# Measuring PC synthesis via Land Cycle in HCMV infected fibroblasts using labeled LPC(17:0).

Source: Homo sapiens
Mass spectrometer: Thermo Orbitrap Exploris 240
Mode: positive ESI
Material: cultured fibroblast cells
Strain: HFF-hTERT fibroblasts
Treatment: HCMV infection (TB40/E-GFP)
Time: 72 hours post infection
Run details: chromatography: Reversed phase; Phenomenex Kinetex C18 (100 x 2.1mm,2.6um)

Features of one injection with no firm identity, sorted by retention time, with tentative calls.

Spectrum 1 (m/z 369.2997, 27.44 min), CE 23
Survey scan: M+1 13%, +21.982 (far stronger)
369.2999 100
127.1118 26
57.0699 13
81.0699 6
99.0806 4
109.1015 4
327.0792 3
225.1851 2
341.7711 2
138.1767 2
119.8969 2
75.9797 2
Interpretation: Tentative composition C22H41O4+.
Peak formulas, by exact mass: 57.0699 C4H9+ | 81.0699 C6H9+ | 99.0806 C6H11O+ | 109.1015 C8H13+ | 127.1118 C8H15O+ | 225.1851 C14H25O2+ | 369.2999 precursor

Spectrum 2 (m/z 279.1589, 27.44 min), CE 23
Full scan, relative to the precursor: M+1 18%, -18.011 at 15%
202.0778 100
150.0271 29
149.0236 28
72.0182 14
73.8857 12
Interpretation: Ion formula C16H23O4+; adduct and structure open. A better scan would help confirm this. Much of the strong signal is not assigned to this ion.

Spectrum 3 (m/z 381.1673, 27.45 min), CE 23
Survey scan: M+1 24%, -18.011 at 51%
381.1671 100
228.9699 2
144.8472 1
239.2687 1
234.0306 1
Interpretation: Tentative composition C21H26NaO5+. This ion alone may not settle the call.

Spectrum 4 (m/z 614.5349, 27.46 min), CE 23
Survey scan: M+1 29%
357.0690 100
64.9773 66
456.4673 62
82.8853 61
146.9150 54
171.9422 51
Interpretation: Tentative composition C36H72NO6+. A better scan would help confirm this. Much of the strong signal is not assigned to this ion.

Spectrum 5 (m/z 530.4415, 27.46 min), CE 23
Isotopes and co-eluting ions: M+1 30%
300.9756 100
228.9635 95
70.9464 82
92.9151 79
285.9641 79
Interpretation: Tentative composition C30H60NO6+. A better scan would help confirm this. Much of the strong signal is not assigned to this ion.

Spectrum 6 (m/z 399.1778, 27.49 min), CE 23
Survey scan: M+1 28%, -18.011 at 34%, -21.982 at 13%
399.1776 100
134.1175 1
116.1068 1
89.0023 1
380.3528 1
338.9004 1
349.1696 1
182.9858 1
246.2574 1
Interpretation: Tentative composition C21H28NaO6+. This ion alone may not settle the call.

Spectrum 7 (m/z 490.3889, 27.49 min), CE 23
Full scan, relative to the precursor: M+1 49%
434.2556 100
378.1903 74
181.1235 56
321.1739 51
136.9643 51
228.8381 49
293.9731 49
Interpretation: Tentative composition C30H52NO4+.

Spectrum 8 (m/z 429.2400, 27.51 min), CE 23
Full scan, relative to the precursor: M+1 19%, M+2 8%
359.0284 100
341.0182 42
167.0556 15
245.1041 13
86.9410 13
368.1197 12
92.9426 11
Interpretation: Likely siloxane background ion. Estimated probability 0.95.
